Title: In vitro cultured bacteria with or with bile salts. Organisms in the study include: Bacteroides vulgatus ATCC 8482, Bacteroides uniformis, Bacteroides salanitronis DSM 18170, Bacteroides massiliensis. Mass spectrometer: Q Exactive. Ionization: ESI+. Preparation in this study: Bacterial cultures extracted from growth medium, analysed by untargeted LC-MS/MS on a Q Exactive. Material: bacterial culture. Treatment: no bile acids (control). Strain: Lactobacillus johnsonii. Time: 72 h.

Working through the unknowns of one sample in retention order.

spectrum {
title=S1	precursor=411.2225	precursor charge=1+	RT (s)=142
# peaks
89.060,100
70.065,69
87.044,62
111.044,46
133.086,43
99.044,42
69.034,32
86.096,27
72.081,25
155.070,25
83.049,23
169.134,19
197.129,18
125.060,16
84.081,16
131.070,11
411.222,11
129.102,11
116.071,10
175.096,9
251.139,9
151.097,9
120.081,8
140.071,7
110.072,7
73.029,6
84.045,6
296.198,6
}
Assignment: Small ions: 89.060 C4H9O2+, 87.044 C4H7O2+, 70.065 C4H8N+. Often a marker: 89.060 (polyethylene glycol unit), 70.065 (proline immonium); isomers are possible. No formula scored well. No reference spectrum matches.

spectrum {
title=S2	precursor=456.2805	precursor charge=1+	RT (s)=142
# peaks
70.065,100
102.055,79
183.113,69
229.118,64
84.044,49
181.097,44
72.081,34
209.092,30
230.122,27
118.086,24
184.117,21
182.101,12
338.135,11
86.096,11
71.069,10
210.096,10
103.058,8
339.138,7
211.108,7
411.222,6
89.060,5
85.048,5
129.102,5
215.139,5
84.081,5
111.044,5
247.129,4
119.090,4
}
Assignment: Small ions: 102.055 C4H8NO2+, 84.044 C4H6NO+, 70.065 C4H8N+. Often a marker: 84.044 (glutamate or glutamine fragment), 70.065 (proline immonium); isomers are possible. No formula scored well. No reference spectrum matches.

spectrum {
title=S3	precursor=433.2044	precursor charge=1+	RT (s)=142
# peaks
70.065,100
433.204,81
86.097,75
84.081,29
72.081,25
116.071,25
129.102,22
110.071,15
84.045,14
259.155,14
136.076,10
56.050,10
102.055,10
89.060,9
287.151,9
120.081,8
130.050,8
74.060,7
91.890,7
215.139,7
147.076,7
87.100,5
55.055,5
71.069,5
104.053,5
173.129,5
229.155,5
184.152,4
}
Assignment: Best ion formula, uncertain: C19H30N4NaO6+. This ion alone may not settle the call. Confidence 0.54.

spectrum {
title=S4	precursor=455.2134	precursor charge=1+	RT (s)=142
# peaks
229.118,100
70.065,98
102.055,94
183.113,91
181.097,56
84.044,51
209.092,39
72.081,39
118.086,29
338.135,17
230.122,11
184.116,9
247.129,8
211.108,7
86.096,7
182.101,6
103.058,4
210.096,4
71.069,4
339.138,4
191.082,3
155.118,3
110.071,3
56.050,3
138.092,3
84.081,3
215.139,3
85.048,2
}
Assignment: Likely formula C20H30N4O8 ([M+H]+, ion C20H31N4O8+). Likely class: Polypeptides. Confidence 0.87.
Ranked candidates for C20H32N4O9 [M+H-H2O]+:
CC(C)C(NC(=O)C(CCC(=O)O)NC(=O)C1CCCN1C(=O)C(N)CCC(=O)O)C(=O)O (in silico), p=0.10
other, p=0.90

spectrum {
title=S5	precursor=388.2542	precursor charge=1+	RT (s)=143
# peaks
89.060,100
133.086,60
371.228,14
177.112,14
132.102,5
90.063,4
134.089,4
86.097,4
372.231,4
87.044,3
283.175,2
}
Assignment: Losses from the precursor: NH3 to 371.228. Peaks explained: 371.228 C16H35O9+, 177.112 C8H17O4+, 133.086 C6H13O3+, 89.060 C4H9O2+. Likely Octaethylene glycol, OCCOCCOCCOCCOCCOCCOCCOCCO (C16H34O9, [M+NH4]+). Likely class: Organooxygen compounds. Confidence 0.89.
Ranked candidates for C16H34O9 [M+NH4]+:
Octaethylene glycol, OCCOCCOCCOCCOCCOCCOCCOCCO, p=0.89
other, p=0.11

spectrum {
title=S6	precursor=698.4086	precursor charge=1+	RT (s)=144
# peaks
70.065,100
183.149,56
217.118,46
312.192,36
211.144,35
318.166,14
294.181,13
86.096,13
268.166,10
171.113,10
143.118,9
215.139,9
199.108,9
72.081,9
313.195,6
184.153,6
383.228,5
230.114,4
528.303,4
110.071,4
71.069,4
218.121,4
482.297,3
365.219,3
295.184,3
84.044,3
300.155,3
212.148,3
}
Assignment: Likely formula C32H55N7O10 ([M+H]+, ion C32H56N7O10+). Confidence 0.83.

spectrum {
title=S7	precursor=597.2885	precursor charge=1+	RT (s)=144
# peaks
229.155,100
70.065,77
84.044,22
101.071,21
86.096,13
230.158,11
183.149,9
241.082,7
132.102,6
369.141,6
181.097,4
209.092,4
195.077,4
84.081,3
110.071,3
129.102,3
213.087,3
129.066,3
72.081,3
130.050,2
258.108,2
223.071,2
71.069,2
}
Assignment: Likely formula C26H40N6O10 ([M+H]+, ion C26H41N6O10+). Confidence 0.82.

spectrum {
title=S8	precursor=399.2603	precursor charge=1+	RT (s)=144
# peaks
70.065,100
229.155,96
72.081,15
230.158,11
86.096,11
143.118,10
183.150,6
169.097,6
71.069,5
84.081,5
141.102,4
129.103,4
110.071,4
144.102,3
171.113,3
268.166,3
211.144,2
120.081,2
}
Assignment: Assigned ions: 229.155 C11H21N2O3+, 70.065 C4H8N+. [M+H]+ of C19H34N4O5; a weak lead is CCC(C)C(NC(=O)C1CCCN1C(=O)C(NC(=O)C(C)N)C(C)C)C(=O)O or something close to it. Confidence 0.52.
Ranked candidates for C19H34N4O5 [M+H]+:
CCC(C)C(NC(=O)C1CCCN1C(=O)C(NC(=O)C(C)N)C(C)C)C(=O)O, p=0.36
CC(C)CC(NC(=O)C1CCCN1C(=O)C(NC(=O)C(C)N)C(C)C)C(=O)O (in silico), p=0.03
other, p=0.61

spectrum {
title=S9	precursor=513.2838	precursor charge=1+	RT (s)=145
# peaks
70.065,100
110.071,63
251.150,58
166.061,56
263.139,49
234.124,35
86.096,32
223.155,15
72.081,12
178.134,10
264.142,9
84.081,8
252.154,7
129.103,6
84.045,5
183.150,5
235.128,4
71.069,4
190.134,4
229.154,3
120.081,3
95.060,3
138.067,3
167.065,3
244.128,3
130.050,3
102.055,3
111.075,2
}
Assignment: [M+H]+ of C26H36N6O5; a weak lead is Angiotensin I/II (5-8), CCC(C)C(N)C(=O)NC(Cc1cnc[nH]1)C(=O)N1CCCC1C(=O)NC(Cc1ccccc1)C(=O)O or something close to it. Likely class: Polypeptides. Confidence 0.52.
Ranked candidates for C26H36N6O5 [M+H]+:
Angiotensin I/II (5-8), CCC(C)C(N)C(=O)NC(Cc1cnc[nH]1)C(=O)N1CCCC1C(=O)NC(Cc1ccccc1)C(=O)O, p=0.52
CC(C)CC(N)C(=O)NC(Cc1cnc[nH]1)C(=O)N1CCCC1C(=O)NC(Cc1ccccc1)C(=O)O (in silico), p=0.05
other, p=0.43

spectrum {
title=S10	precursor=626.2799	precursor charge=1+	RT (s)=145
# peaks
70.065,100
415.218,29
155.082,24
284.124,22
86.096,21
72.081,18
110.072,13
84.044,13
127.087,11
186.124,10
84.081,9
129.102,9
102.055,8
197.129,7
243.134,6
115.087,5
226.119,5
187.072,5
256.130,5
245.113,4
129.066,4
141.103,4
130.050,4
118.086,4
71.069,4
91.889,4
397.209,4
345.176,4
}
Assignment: Likely beta-casochemotide-1, CC(C)C(NC(=O)C1CCCN1C(=O)C(N)Cc1ccc(O)cc1)C(=O)NC(CCC(=O)O)C(=O)N1CCCC1C(=O)O or a close isomer (C29H41N5O9, [M+Na]+). Likely class: Polypeptides. This ion alone may not settle the call. Confidence 0.72.

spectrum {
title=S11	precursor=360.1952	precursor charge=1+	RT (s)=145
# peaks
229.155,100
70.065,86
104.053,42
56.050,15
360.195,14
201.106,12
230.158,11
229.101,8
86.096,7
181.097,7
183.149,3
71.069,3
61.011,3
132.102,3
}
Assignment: Main product ions: 229.155 C11H21N2O3+, 70.065 C4H8N+. Likely formula C16H29N3O4S ([M+H]+, ion C16H30N3O4S+). Likely class: Carboxylic acids and derivatives. Confidence 0.90.
Ranked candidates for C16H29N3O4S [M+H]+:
Met-Pro-Leu, CSCCC(N)C(=O)N1CCCC1C(=O)NC(CC(C)C)C(=O)O, p=0.20
Met-Pro-Ile, CCC(C)C(NC(=O)C1CCCN1C(=O)C(N)CCSC)C(=O)O, p=0.17
other, p=0.63

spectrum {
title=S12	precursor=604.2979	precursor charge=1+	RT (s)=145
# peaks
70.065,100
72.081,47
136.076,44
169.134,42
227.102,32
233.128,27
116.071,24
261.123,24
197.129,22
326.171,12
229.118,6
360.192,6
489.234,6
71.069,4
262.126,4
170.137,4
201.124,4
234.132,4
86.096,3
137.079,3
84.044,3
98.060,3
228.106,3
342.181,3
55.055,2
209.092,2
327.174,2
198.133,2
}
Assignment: Fragment formulas: 169.134 C9H17N2O+, 136.076 C8H10NO+, 72.081 C4H10N+, 70.065 C4H8N+. Likely beta-casochemotide-1, CC(C)C(NC(=O)C1CCCN1C(=O)C(N)Cc1ccc(O)cc1)C(=O)NC(CCC(=O)O)C(=O)N1CCCC1C(=O)O or a close isomer (C29H41N5O9, [M+H]+). Likely class: Polypeptides. Confidence 0.77.
Ranked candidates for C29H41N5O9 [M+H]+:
beta-casochemotide-1, CC(C)C(NC(=O)C1CCCN1C(=O)C(N)Cc1ccc(O)cc1)C(=O)NC(CCC(=O)O)C(=O)N1CCCC1C(=O)O, p=0.77
other, p=0.23

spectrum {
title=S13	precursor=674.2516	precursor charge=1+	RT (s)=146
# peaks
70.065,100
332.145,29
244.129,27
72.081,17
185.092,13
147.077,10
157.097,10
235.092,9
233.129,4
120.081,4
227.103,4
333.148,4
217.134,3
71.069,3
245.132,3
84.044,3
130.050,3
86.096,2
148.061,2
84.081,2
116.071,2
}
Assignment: Small ions: 147.077 C5H11N2O3+, 72.081 C4H10N+, 70.065 C4H8N+. Often a marker: 70.065 (proline immonium); isomers are possible. Formula candidates: C27H40N5O15+ (94% of fragment height). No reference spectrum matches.

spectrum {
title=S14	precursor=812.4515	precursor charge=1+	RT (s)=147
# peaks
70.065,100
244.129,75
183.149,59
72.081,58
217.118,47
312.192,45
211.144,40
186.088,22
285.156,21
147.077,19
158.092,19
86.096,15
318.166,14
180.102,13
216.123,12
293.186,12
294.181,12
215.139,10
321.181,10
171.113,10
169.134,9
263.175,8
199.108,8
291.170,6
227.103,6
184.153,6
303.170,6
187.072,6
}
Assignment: Peaks explained: 244.129 C10H18N3O4+, 183.149 C10H19N2O+, 72.081 C4H10N+, 70.065 C4H8N+. Best ion formula, uncertain: C36H62N9O12+. Confidence 0.74.

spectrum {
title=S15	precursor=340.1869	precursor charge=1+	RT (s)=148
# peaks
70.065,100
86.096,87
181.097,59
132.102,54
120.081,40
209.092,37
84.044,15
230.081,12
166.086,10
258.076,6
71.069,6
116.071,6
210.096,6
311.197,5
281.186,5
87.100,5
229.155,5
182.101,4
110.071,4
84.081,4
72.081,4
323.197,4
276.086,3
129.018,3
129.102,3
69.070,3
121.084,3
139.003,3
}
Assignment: Main product ions: 181.097 C9H13N2O2+, 132.102 C6H14NO2+, 86.096 C5H12N+, 70.065 C4H8N+. [M+H]+ of C16H25N3O5; a weak lead is CCC(C)C(NC(=O)C1CCC(=O)N1)C(=O)N1CCCC1C(=O)O or something close to it. Confidence 0.50.
Ranked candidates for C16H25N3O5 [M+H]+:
CCC(C)C(NC(=O)C1CCC(=O)N1)C(=O)N1CCCC1C(=O)O, p=0.13
other, p=0.87

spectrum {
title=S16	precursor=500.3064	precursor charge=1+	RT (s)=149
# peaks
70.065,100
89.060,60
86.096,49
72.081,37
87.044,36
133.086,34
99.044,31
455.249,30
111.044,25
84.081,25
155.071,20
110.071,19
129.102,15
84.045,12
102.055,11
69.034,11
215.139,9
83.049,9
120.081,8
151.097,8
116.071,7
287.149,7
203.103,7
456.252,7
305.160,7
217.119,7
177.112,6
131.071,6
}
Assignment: Losses from the precursor: C2H7N to 455.249. Likely formula C23H41N5O7 ([M+H]+, ion C23H42N5O7+). This scan alone may not settle the call. Confidence 0.70.

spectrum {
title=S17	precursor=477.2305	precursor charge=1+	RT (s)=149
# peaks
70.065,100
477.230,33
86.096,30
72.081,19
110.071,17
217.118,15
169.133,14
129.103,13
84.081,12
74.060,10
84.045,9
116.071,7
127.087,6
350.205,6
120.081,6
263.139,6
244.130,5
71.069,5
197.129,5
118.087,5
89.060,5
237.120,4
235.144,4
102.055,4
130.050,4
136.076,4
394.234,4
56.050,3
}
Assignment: Small ions: 86.096 C5H12N+, 72.081 C4H10N+, 70.065 C4H8N+. Often a marker: 86.096 (leucine or isoleucine immonium), 70.065 (proline immonium); isomers are possible. No formula scored well. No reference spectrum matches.

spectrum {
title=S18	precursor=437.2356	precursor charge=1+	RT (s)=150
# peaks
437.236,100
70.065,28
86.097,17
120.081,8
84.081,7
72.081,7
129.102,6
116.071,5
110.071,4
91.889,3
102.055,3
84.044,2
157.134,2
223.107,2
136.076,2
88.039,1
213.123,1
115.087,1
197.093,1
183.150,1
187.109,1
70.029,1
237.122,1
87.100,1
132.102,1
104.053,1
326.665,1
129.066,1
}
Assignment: Small ions: 120.081 C8H10N+, 86.097 C5H12N+, 70.065 C4H8N+. Often a marker: 120.081 (phenylalanine immonium), 86.097 (leucine or isoleucine immonium), 70.065 (proline immonium); isomers are possible. Formula candidates: C16H33N6O8+ (93% of fragment height). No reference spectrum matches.

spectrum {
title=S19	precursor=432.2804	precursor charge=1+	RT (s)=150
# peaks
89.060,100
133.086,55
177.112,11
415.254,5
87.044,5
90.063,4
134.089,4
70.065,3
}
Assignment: Likely Nonaethylene glycol, OCCOCCOCCOCCOCCOCCOCCOCCOCCO (C18H38O10, [M+NH4]+). Likely class: Organooxygen compounds. Confidence 0.87.
Ranked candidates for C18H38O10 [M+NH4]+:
Nonaethylene glycol, OCCOCCOCCOCCOCCOCCOCCOCCOCCO, p=0.87
other, p=0.13
